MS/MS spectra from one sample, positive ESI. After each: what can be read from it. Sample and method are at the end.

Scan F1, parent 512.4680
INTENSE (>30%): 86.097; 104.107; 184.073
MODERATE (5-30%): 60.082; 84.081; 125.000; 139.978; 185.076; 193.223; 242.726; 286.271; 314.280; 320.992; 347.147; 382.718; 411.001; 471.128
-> By mass alone: 104.107 C5H14NO+, 86.097 C5H12N+, 84.081 C5H10N+, 60.082 C3H10N+. Possible markers: 104.107 (choline). No confident formula. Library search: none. It comes off at 5.7 min.

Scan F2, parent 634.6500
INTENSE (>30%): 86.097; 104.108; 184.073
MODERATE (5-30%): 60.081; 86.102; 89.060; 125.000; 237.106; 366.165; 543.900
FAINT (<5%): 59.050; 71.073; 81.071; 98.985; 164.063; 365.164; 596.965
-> By mass alone: 104.108 C5H14NO+, 89.060 C4H9O2+, 86.097 C5H12N+, 60.081 C3H10N+. Possible markers: 104.108 (choline). No confident formula. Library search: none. It comes off at 5.7 min.

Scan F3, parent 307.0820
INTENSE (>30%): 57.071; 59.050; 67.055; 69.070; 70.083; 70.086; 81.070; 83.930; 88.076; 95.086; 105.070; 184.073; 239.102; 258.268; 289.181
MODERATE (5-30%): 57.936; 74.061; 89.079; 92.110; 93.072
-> By mass alone: 105.070 C8H9+, 95.086 C7H11+, 88.076 C4H10NO+, 81.070 C6H9+, 74.061 C3H8NO+, 69.070 C5H9+, 67.055 C5H7+, 59.050 C3H7O+, 57.071 C4H9+. No confident formula. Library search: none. It comes off at 5.7 min.

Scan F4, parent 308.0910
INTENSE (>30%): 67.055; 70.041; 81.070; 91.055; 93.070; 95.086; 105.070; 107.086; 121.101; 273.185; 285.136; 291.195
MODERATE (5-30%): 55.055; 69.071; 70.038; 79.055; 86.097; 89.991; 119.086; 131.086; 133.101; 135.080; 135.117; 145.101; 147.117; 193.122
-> By mass alone: 107.086 C8H11+, 105.070 C8H9+, 95.086 C7H11+, 93.070 C7H9+, 91.055 C7H7+, 86.097 C5H12N+, 81.070 C6H9+, 79.055 C6H7+, 69.071 C5H9+, 67.055 C5H7+, 55.055 C4H7+. Possible markers: 91.055 (benzyl or tropylium). No confident formula. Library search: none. It comes off at 5.7 min.

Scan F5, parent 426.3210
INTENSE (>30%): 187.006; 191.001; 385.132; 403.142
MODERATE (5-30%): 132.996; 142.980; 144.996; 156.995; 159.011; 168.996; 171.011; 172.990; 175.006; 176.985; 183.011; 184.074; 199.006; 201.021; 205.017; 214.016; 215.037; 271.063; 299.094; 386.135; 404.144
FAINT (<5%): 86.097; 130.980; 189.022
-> Composition C24H44NO5+; not identified further. A better scan would help confirm this. Some main peaks are unassigned, so the spectrum may be mixed. It comes off at 5.7 min.

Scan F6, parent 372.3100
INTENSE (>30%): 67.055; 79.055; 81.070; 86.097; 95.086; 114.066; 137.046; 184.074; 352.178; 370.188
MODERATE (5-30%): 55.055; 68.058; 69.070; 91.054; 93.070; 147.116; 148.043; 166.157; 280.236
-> By mass alone: 95.086 C7H11+, 93.070 C7H9+, 91.054 C7H7+, 86.097 C5H12N+, 81.070 C6H9+, 79.055 C6H7+, 69.070 C5H9+, 67.055 C5H7+, 55.055 C4H7+. Possible markers: 91.054 (benzyl or tropylium). No confident formula. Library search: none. It comes off at 5.7 min.

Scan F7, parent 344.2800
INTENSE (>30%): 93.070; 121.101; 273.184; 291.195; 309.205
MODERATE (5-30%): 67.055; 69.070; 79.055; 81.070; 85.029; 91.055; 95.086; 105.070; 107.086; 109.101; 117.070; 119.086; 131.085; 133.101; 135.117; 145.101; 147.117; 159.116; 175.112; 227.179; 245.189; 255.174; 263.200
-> Composition C19H38NO4+; not identified further. A better scan would help confirm this. It comes off at 5.7 min.
Assigned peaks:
  263.200 C17H27O2+ loss of C2H11NO2
  245.189 C17H25O+ loss of C2H13NO3
  227.179 C17H23+
  175.112 C12H15O+
  159.116 C12H15+
  147.117 C11H15+
  145.101 C11H13+
  135.117 C10H15+
  133.101 C10H13+
  131.085 C10H11+
  121.101 C9H13+
  119.086 C9H11+
  117.070 C9H9+
  109.101 C8H13+
  107.086 C8H11+
  105.070 C8H9+
  95.086 C7H11+
  93.070 C7H9+
  91.055 C7H7+
  85.029 C4H5O2+
  81.070 C6H9+
  79.055 C6H7+
  69.070 C5H9+
  67.055 C5H7+

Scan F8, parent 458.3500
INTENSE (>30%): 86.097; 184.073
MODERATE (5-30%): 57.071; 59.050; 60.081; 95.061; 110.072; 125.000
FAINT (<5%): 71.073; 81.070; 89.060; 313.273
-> By mass alone: 95.061 C5H7N2+, 86.097 C5H12N+, 60.081 C3H10N+, 59.050 C3H7O+, 57.071 C4H9+. No confident formula. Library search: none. It comes off at 5.7 min.

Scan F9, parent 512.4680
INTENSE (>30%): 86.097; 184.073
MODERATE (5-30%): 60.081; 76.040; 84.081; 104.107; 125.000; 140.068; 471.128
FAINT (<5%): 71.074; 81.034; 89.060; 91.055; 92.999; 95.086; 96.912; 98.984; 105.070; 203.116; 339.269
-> By mass alone: 104.107 C5H14NO+, 86.097 C5H12N+, 84.081 C5H10N+, 76.040 C2H6NO2+, 60.081 C3H10N+. Possible markers: 104.107 (choline). No confident formula. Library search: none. It comes off at 5.7 min.

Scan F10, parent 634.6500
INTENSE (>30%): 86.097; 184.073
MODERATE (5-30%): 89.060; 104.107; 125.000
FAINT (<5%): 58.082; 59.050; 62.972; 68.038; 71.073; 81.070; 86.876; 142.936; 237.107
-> By mass alone: 104.107 C5H14NO+, 89.060 C4H9O2+, 86.097 C5H12N+. Possible markers: 104.107 (choline). No confident formula. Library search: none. It comes off at 5.7 min.

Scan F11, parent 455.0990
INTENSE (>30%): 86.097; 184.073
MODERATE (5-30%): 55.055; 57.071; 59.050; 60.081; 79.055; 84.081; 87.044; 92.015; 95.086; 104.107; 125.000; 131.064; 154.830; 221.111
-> By mass alone: 104.107 C5H14NO+, 95.086 C7H11+, 87.044 C4H7O2+, 86.097 C5H12N+, 84.081 C5H10N+, 79.055 C6H7+, 60.081 C3H10N+, 59.050 C3H7O+, 57.071 C4H9+, 55.055 C4H7+. No confident formula. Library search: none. It comes off at 5.7 min.

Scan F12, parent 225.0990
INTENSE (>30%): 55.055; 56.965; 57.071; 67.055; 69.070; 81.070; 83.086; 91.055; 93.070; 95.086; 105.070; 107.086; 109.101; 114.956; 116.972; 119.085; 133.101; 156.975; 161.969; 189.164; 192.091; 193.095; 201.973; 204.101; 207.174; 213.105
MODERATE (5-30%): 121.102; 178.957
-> By mass alone: 133.101 C10H13+, 121.102 C9H13+, 109.101 C8H13+, 107.086 C8H11+, 105.070 C8H9+, 95.086 C7H11+, 93.070 C7H9+, 91.055 C7H7+, 83.086 C6H11+, 81.070 C6H9+, 69.070 C5H9+, 67.055 C5H7+, 57.071 C4H9+, 55.055 C4H7+. Possible markers: 91.055 (benzyl or tropylium). No confident formula. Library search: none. It comes off at 5.7 min.

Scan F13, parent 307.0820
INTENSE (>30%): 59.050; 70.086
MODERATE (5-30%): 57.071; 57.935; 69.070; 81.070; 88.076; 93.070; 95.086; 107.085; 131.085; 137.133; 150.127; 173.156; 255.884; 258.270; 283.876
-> By mass alone: 95.086 C7H11+, 93.070 C7H9+, 88.076 C4H10NO+, 81.070 C6H9+, 69.070 C5H9+, 59.050 C3H7O+, 57.071 C4H9+. No confident formula. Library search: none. It comes off at 5.7 min.

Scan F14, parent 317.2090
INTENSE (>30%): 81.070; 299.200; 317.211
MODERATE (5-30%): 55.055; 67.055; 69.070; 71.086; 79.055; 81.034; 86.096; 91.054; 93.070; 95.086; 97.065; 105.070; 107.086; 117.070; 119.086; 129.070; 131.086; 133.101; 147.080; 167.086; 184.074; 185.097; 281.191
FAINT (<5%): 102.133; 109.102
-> Mass differences fit H2O to 299.200, 2 H2O to 281.191. By mass alone: 131.086 C10H11+, 119.086 C9H11+, 109.102 C8H13+, 107.086 C8H11+, 105.070 C8H9+, 95.086 C7H11+, 93.070 C7H9+, 91.054 C7H7+, 86.096 C5H12N+, 81.070 C6H9+, 79.055 C6H7+, 71.086 C5H11+, 69.070 C5H9+, 67.055 C5H7+, 55.055 C4H7+. Possible markers: 91.054 (benzyl or tropylium). No confident formula. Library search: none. It comes off at 5.7 min.

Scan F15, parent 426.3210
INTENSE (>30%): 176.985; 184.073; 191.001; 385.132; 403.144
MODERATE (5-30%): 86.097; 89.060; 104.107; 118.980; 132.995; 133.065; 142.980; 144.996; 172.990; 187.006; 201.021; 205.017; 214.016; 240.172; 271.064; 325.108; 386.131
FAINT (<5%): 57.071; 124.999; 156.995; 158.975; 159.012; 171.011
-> By mass alone: 104.107 C5H14NO+, 89.060 C4H9O2+, 86.097 C5H12N+. No confident formula. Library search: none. It comes off at 5.7 min.

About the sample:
Organism: Papio
MS platform: Q Exactive
Preparation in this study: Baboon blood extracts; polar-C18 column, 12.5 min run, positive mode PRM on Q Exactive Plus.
Material: blood
Method: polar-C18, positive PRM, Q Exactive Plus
Study: Massive UTEP BB Pos PRM 04192019
MassIVE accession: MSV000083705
